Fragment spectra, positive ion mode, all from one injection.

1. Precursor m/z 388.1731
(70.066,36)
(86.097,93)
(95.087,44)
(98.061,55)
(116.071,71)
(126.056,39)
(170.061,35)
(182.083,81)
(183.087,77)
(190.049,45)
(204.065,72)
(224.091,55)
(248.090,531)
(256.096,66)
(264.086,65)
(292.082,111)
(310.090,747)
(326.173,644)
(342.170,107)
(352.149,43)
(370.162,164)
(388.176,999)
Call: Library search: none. No confident formula. Neutral losses: H2O to 370.162. Small ions: 116.071 C5H10NO2+. Retention time: 743 s.

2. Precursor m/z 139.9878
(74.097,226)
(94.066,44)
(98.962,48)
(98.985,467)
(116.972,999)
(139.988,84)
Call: Likely inorganic or metal-containing ion. Estimated probability 0.80. Retention time: 744 s.

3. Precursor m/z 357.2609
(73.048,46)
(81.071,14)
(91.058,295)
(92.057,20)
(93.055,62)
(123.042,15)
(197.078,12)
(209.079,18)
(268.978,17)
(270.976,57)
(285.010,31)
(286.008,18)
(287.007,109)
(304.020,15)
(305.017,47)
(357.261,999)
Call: Ion formula C18H38NaO5+; adduct and structure open. Another ion of the same compound would help confirm this. Retention time: 744 s.

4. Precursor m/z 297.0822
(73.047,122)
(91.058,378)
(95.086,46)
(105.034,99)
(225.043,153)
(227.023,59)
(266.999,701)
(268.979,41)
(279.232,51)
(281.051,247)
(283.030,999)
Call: Likely iron adduct ion: FeC10H25O4S+. Estimated probability 0.68. Retention time: 745 s.

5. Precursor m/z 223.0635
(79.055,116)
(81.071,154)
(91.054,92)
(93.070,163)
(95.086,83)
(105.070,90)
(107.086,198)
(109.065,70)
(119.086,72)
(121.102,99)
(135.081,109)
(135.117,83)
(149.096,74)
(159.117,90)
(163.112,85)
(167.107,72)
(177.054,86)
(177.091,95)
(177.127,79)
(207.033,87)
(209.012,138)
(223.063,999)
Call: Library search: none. No confident formula. Small ions: 135.081 C9H11O+, 107.086 C8H11+, 105.070 C8H9+, 95.086 C7H11+, 93.070 C7H9+, 91.054 C7H7+, 81.071 C6H9+, 79.055 C6H7+. Retention time: 746 s.

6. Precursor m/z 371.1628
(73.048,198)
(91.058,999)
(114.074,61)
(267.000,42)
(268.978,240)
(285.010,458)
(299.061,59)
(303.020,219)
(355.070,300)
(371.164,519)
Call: Likely siloxane background ion. Estimated probability 0.95. Retention time: 747 s.

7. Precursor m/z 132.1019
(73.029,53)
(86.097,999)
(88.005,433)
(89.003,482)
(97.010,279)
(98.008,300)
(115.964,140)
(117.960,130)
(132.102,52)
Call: Ion C6H14NO2+, likely [M+H]+ of C6H13NO2; structure open. Much of the strong signal is not assigned to this ion. Retention time: 748 s.

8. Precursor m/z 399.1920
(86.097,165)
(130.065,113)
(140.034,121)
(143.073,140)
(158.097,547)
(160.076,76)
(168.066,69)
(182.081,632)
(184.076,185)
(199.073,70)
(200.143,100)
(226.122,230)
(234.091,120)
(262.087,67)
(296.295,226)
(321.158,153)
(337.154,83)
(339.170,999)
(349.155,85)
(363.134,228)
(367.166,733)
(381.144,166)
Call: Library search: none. Candidate ion formulas, none certain: C22H27N2O5+ (score 0.31, explains 79%). Neutral losses: CH4O to 367.166. Small ions: 168.066 C8H10NO3+, 158.097 C11H12N+, 140.034 C6H6NO3+, 130.065 C9H8N+, 86.097 C5H12N+. Retention time: 748 s.

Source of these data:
Source: Streptomyces cattleya
Instrument: Q Exactive
Study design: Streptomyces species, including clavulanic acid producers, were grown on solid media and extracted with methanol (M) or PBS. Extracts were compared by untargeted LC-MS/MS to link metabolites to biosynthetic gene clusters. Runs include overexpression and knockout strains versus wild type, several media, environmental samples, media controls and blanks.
Medium: R5A
Genotype: wild type
Extract: PBS
Title: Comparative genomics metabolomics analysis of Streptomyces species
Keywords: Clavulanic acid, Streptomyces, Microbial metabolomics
